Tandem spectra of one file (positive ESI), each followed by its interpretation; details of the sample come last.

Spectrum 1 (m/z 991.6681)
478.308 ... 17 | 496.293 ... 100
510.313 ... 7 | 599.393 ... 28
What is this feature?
Composition C48H101N2O14P2+; not identified further. A better scan would help confirm this. Estimated probability 0.96. Retention 7.5 min.

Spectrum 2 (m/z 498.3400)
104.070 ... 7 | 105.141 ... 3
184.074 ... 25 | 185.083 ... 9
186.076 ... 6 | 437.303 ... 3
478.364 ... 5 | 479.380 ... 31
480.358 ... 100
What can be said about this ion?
Best ion formula, uncertain: C27H48NO7+. A better scan would help confirm this. Some main peaks are unassigned, so the spectrum may be mixed. Retention 7.7 min.

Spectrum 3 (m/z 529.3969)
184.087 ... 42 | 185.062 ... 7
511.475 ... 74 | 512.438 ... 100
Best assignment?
Best ion formula, uncertain: C32H53N2O4+. A better scan would help confirm this. Some main peaks are unassigned, so the spectrum may be mixed. Retention 7.8 min.

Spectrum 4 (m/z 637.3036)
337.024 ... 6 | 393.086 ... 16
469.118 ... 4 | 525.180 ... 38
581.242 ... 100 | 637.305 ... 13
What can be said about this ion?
Best ion formula, uncertain: C33H51O8P2+. Another ion of the same compound would help confirm this. Estimated probability 0.69. Retention 8.0 min.
Peak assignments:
- 637.305 precursor
- 581.242 C29H43O8P2+ loss of C4H8
- 525.180 C25H35O8P2+
- 469.118 C21H27O8P2+
- 393.086 C15H23O8P2+
- 337.024 C11H15O8P2+

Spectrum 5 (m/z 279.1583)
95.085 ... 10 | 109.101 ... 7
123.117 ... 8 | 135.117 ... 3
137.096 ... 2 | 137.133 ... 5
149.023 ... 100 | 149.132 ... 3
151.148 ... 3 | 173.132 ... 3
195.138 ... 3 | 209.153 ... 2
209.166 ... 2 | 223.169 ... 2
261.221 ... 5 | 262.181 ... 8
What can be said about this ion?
C16H23O4+; most likely C16H22O4 as [M+H]+. No structure assigned. Class: Benzene and substituted derivatives. Estimated probability 0.94. Retention 8.0 min.
Ranked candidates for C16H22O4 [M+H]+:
- Dibutyl phthalate, CCCCOC(=O)c1ccccc1C(=O)OCCCC 0.30
- Diisobutyl phthalate, CC(C)COC(=O)c1ccccc1C(=O)OCC(C)C 0.07
- MEHP, CCCCC(CC)COC(=O)c1ccccc1C(=O)O 0.05
- not listed 0.58
Peak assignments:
- 149.023 C8H5O3+
- 137.133 C10H17+
- 123.117 C9H15+
- 109.101 C8H13+
- 95.085 C7H11+

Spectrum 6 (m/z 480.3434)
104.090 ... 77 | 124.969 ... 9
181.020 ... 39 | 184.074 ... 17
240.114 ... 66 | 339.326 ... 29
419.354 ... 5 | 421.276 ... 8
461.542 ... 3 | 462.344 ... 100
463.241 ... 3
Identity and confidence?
Best ion formula, uncertain: C24H51NO6P+. A better scan would help confirm this. Retention 8.1 min.

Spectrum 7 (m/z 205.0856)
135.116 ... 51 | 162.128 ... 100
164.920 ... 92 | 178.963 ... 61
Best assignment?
Reads as inorganic or metal-containing ion. A better scan would help confirm this. Estimated probability 0.78. Retention 8.2 min.

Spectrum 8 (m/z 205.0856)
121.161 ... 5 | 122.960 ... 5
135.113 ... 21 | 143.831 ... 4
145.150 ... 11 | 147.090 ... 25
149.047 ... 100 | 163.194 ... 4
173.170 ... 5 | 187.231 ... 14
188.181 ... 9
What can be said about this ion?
Best ion formula, uncertain: C12H13O3+. A better scan would help confirm this. Some main peaks are unassigned, so the spectrum may be mixed. Retention 8.2 min.

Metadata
Source: Homo sapiens
Instrument: LTQ Velos ETD
Study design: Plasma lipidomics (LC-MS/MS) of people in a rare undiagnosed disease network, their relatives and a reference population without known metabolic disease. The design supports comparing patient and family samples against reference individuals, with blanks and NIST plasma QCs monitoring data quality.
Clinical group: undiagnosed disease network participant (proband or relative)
Material: blood plasma
Method: LC-MS/MS lipidomics positive mode
Title: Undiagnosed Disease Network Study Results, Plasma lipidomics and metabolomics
